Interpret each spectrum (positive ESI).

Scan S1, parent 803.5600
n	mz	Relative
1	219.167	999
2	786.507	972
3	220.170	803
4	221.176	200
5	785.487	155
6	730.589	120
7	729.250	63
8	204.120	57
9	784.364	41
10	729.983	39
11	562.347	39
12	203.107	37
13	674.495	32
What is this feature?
Tentative composition C48H73N4O6+. What was isolated is the M+2 isotope of that ion. Elutes at 14.3 min.

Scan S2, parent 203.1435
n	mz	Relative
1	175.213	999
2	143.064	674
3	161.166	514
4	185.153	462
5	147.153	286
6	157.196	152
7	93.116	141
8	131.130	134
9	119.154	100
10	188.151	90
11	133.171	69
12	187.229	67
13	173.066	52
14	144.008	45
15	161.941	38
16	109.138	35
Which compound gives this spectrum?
Tentative composition C14H19O+. A better scan would help confirm this. Elutes at 14.2 min.

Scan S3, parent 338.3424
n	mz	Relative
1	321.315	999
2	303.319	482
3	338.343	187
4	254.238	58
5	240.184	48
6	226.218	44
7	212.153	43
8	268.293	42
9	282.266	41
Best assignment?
Tentative composition C22H44NO+. (p = 0.87). Elutes at 13.8 min.
Annotated peaks: 226.218: C14H28NO+ loss of C8H16; 321.315: C22H41O+ loss of NH3; 338.343: precursor

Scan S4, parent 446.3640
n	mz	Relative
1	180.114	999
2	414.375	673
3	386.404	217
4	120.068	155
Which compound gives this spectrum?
Composition C28H48NO3+; not identified further. A better scan would help confirm this. Elutes at 13.4 min.

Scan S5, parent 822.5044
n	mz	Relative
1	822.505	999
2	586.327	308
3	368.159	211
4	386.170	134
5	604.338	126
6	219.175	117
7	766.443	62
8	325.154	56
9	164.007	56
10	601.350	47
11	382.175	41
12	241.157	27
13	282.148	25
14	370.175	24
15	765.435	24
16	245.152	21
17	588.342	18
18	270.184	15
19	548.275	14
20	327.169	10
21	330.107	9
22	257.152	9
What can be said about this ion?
C48H69N3NaO7+; most likely C48H69N3O7 as [M+Na]+. No structure assigned. (p = 0.89). Elutes at 13.6 min.
Chance of each structure for C48H69N3O7 [M+Na]+: CC(C)(C)c1cc(Cn2c(=O)n(Cc3cc(C(C)(C)C)c(O)c(C(C)(C)C)c3)c(=O)n(Cc3cc(C(C)(C)C)c(O)c(C(C)(C)CO)c3)c2=O)cc(C(C)(C)C)c1O (in silico) (0.07); CC(C)(C)c1cc(Cn2c(=O)n(Cc3cc(C(C)(C)C)c(O)c(C(C)(C)C)c3)c(=O)n(C(O)c3cc(C(C)(C)C)c(O)c(C(C)(C)C)c3)c2=O)cc(C(C)(C)C)c1O (in silico) (0.04); CC(C)(C)c1cc(Cn2c(=O)n(Cc3cc(C(C)(C)C)c(O)c(C(C)(C)C)c3)c(=O)n(Cc3cc(C(C)(C)C)c(O)c(C(C)(C)C)c3O)c2=O)cc(C(C)(C)C)c1O (in silico) (0.04); not listed (0.85)
Annotated peaks: 164.007: C4H3N3NaO3+; 219.175: C15H23O+; 241.157: C15H22NaO+; 245.152: C14H22NaO2+; 270.184: C16H25NNaO+; 282.148: C16H21NNaO2+; 325.154: C17H22N2NaO3+; 368.159: C18H23N3NaO4+; 370.175: C18H25N3NaO4+; 382.175: C19H25N3NaO4+; 386.170: C18H25N3NaO5+; 548.275: C29H39N3NaO6+; 586.327: C33H45N3NaO5+; 588.342: C33H47N3NaO5+; 601.350: C36H50NaO6+; 604.338: C33H47N3NaO6+; 766.443: C44H61N3NaO7+ loss of C4H8; 822.505: precursor

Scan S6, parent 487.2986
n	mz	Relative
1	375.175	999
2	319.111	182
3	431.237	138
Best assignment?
Composition C29H44O4P+; not identified further. Elutes at 13.4 min.

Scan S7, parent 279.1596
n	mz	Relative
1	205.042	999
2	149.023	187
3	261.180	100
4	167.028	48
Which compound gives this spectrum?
Tentative composition C16H23O4+. Much of the strong signal is not assigned to this ion. Elutes at 13.8 min.

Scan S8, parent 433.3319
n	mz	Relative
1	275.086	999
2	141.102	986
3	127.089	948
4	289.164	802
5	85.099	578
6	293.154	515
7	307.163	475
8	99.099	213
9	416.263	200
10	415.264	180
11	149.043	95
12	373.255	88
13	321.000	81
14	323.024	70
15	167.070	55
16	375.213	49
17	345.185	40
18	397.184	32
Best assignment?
Tentative composition C27H45O4+. A better scan would help confirm this. Much of the strong signal is not assigned to this ion. Elutes at 13.9 min.

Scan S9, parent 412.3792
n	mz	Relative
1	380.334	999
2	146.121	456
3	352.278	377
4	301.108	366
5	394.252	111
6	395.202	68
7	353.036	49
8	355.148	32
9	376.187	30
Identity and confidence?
Composition C25H50NO3+; not identified further. A better scan would help confirm this. Much of the strong signal is not assigned to this ion. Elutes at 14.0 min.

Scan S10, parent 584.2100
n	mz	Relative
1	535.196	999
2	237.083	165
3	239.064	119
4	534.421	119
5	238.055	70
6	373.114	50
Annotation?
Candidate ion formulas, none certain: C23H39NO14P+ (82% of fragment height). Elutes at 14.3 min.

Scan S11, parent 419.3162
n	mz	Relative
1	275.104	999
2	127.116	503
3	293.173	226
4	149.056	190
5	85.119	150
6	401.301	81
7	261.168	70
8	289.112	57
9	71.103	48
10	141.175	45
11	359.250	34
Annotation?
Composition C26H43O4+; not identified further. A better scan would help confirm this. Much of the strong signal is not assigned to this ion. Elutes at 13.9 min.

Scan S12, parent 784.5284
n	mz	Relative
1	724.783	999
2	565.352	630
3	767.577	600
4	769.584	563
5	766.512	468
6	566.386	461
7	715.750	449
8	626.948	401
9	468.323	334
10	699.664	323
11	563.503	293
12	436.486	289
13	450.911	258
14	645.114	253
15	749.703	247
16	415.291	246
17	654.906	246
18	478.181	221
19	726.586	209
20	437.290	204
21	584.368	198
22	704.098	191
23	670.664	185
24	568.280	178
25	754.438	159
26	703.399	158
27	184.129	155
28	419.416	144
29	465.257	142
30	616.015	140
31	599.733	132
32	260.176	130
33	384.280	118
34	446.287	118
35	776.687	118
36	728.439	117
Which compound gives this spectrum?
Tentative composition C48H70N3O6+. This ion alone may not settle the call. Much of the strong signal is not assigned to this ion. Elutes at 14.2 min.

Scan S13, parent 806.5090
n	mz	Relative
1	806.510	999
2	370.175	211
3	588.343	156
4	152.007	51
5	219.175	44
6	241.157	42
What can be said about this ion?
Tentatively CC(C)Cc1cc(Cn2c(=O)n(Cc3cc(CC(C)C)c(O)c(C(C)(C)C)c3)c(=O)n(Cc3cc(CC(C)C)c(O)c(C(C)(C)C)c3)c2=O)cc(C(C)(C)C)c1O or a related isomer (C48H69N3O6, [M+Na]+). Class: Benzene and substituted derivatives. (p = 0.51). Elutes at 14.3 min.
Chance of each structure for C48H69N3O6 [M+Na]+: Irganox 3114, CC(C)(C)c1cc(Cn2c(=O)n(Cc3cc(C(C)(C)C)c(O)c(C(C)(C)C)c3)c(=O)n(Cc3cc(C(C)(C)C)c(O)c(C(C)(C)C)c3)c2=O)cc(C(C)(C)C)c1O (0.30); CC(C)Cc1cc(Cn2c(=O)n(Cc3cc(CC(C)C)c(O)c(C(C)(C)C)c3)c(=O)n(Cc3cc(CC(C)C)c(O)c(C(C)(C)C)c3)c2=O)cc(C(C)(C)C)c1O (0.03); not listed (0.67)
Annotated peaks: 152.007: C3H3N3NaO3+; 219.175: C15H23O+; 241.157: C15H22NaO+; 370.175: C18H25N3NaO4+; 806.510: precursor

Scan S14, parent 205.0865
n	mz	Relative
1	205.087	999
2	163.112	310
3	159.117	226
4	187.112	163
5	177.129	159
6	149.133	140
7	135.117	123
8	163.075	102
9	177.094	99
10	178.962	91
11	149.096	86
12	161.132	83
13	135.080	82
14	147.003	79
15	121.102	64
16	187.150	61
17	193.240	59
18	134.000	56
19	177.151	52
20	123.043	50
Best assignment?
Composition C12H13O3+; not identified further. A better scan would help confirm this. Elutes at 14.0 min.

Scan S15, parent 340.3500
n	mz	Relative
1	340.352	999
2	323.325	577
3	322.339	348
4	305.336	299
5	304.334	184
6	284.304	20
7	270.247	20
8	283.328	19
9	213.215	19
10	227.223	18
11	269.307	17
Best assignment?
Losses from the precursor: NH3 to 323.325, H2O to 322.339. Elutes at 13.8 min.

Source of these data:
Mass spectrometer: LTQ Velos ETD
Method: LC-MS/MS lipidomics, positive mode
Run type: pooled QC
Title: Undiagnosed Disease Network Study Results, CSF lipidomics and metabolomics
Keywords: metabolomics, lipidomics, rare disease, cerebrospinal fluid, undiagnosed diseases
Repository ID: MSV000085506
